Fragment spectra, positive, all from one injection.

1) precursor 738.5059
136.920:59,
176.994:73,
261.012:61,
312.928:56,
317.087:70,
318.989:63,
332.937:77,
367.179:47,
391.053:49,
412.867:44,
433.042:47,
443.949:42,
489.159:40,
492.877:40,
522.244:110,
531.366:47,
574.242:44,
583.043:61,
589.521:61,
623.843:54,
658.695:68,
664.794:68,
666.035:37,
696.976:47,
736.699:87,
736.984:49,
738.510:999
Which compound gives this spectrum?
Best ion formula, uncertain: C39H74NNaO8P+. This scan alone may not settle the call. Observed at 5.6 min.

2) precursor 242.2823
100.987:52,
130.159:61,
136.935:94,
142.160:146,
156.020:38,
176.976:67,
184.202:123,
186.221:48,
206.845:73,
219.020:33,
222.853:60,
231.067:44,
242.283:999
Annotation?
Composition C16H36N+; not identified further. This scan alone may not settle the call. Observed at 4.5 min.

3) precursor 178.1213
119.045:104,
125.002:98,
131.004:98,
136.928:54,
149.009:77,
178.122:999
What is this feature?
Best ion formula, uncertain: C11H16NO+. This scan alone may not settle the call. Observed at 2.4 min.

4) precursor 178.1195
90.971:40,
91.052:92,
119.047:155 = C6H8NaO+ loss of C3H9N,
120.049:72,
130.994:49,
153.947:29,
155.974:31,
178.121:999 = C9H17NNaO+ precursor
Annotation?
Likely formula C9H17NO ([M+Na]+, ion C9H17NNaO+). This scan alone may not settle the call. Confidence 0.71. Observed at 1.9 min.

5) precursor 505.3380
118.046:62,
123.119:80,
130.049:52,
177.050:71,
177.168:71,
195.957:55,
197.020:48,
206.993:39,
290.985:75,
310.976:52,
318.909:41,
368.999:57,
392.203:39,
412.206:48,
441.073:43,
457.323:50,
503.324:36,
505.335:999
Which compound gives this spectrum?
Best ion formula, uncertain: C26H49O9+. This scan alone may not settle the call. Observed at 4.5 min.

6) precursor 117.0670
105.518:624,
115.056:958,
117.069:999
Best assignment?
Best ion formula, uncertain: C7H10Na+. This scan alone may not settle the call. Much of the strong signal is not assigned to this ion. Observed at 3.7 min.

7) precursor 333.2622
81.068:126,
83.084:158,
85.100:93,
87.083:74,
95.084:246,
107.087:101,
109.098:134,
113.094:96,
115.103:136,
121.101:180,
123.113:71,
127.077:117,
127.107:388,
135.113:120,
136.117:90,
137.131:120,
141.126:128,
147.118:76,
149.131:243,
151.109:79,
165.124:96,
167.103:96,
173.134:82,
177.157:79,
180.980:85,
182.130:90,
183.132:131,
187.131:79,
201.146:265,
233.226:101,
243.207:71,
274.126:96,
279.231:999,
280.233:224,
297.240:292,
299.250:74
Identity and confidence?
Composition C18H37O5+; not identified further. This scan alone may not settle the call. Observed at 4.8 min.

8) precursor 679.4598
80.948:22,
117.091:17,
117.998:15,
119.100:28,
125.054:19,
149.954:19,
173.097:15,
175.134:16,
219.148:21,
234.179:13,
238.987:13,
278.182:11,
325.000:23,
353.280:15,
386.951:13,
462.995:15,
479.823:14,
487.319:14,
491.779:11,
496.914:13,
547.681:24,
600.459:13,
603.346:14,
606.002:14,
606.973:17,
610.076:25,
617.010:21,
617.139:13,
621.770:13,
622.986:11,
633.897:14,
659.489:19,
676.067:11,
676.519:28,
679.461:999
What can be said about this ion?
Best ion formula, uncertain: C33H68NaO12+. This ion alone may not settle the call. Observed at 5.3 min.

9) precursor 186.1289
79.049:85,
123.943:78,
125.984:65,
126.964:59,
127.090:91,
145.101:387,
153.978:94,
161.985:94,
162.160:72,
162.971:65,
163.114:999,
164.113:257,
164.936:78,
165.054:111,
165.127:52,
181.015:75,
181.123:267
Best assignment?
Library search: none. Formula: undetermined. By mass alone: 145.101 C11H13+. Observed at 3.7 min.

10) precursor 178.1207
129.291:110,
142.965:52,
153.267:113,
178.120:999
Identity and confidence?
Best ion formula, uncertain: C9H17NNaO+. This scan alone may not settle the call. Observed at 5.0 min.

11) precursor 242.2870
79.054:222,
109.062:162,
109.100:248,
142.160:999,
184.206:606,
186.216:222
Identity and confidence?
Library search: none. Formula: undetermined. Observed at 4.5 min.

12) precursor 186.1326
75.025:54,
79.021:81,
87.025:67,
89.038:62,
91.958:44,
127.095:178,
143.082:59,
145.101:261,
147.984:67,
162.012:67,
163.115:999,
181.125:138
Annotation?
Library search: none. Formula: undetermined. Observed at 4.0 min.

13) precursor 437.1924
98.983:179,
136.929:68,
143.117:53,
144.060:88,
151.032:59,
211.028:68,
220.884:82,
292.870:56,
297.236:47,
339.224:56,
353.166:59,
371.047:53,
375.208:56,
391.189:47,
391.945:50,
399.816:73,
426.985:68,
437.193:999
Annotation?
Best ion formula, uncertain: C24H30NaO6+. This scan alone may not settle the call. Observed at 5.3 min.

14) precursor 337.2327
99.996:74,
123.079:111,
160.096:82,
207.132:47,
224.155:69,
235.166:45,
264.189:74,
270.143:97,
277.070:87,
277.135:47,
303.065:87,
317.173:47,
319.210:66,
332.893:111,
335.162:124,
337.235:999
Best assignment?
Best ion formula, uncertain: C18H34NaO4+. This scan alone may not settle the call. Observed at 5.5 min.

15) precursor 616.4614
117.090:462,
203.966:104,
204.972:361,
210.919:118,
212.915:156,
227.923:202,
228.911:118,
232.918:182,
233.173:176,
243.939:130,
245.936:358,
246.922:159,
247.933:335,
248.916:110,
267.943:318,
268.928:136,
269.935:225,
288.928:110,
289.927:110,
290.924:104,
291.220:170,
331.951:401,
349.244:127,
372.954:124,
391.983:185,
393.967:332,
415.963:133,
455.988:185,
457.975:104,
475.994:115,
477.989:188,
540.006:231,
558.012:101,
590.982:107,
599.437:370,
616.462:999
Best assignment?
Best ion formula, uncertain: C30H66NO11+. This scan alone may not settle the call. Much of the strong signal is not assigned to this ion. Observed at 5.0 min.

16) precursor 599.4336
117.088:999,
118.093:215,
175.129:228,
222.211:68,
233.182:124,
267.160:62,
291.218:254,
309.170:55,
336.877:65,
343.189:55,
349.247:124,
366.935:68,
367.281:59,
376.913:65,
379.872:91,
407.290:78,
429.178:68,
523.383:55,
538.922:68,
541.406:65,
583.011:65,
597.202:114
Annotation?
Best ion formula, uncertain: C30H63O11+. Much of the strong signal is not assigned to this ion. Observed at 5.0 min.

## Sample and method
Acquired on: maXis
Study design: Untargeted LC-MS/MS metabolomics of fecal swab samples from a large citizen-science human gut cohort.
Sample: run type: blank
Project: AmericanGut3K dataset
Repository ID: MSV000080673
